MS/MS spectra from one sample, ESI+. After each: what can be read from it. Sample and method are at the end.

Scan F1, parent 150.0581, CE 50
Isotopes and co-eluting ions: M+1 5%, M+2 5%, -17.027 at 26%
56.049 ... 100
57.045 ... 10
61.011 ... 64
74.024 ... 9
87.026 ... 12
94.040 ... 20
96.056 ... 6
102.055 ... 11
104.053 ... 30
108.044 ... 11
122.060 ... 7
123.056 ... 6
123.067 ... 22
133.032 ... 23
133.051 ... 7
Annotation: Likely Methionine, CSCCC(N)C(=O)O (C5H11NO2S, [M+H]+). Class: Carboxylic acids and derivatives. Elutes at 1.8 min.
Fragment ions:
- 133.032: C5H9O2S+ (loss of NH3)
- 104.053: C4H10NS+ (loss of CH2O2)
- 102.055: C4H8NO2+ (loss of CH4S)
- 87.026: C4H7S+ (loss of CH5NO2)
- 74.024: C2H4NO2+ (loss of C3H8S)
- 61.011: C2H5S+ (loss of C3H7NO2)
- 56.049: C3H6N+ (loss of C2H6O2S)
Candidates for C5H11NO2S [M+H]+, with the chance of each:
- 89% Methionine, CSCCC(N)C(=O)O
- 11% other

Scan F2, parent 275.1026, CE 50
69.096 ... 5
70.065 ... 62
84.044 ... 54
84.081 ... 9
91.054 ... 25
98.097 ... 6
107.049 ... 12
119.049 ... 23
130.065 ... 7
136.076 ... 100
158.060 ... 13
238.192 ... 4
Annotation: Best ion formula, uncertain: C14H15N2O4+. The spectrum may be mixed. Elutes at 2.8 min.
Fragment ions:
- 158.060: C10H8NO+
- 136.076: C8H10NO+
- 130.065: C9H8N+
- 119.049: C8H7O+
- 107.049: C7H7O+
- 91.054: C7H7+
- 84.081: C5H10N+
- 84.044: C4H6NO+
- 70.065: C4H8N+

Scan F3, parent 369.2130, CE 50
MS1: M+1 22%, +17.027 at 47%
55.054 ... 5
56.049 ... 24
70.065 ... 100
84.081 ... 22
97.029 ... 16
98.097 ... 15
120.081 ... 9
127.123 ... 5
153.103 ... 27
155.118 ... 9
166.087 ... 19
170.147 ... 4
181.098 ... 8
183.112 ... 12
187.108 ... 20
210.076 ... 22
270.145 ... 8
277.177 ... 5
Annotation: Best ion formula, uncertain: C17H29N4O5+. Elutes at 2.3 min.
Fragment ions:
- 277.177: C12H25N2O5+ (loss of C5H4N2)
- 270.145: C12H20N3O4+ (loss of C5H9NO)
- 210.076: C10H12NO4+
- 187.108: C8H15N2O3+
- 183.112: C9H15N2O2+
- 181.098: C9H13N2O2+
- 166.087: C9H12NO2+
- 155.118: C8H15N2O+
- 153.103: C8H13N2O+
- 127.123: C7H15N2+
- 120.081: C8H10N+
- 98.097: C6H12N+
- 97.029: C5H5O2+
- 84.081: C5H10N+
- 70.065: C4H8N+
- 56.049: C3H6N+
- 55.054: C4H7+

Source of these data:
Sample origin: Escherichia coli
Mass spectrometer: Thermo Orbitrap Exploris 240
Run details: material: culture supernatant; time: 4 h; strain: clinical isolate; dose: 4x MIC
Title: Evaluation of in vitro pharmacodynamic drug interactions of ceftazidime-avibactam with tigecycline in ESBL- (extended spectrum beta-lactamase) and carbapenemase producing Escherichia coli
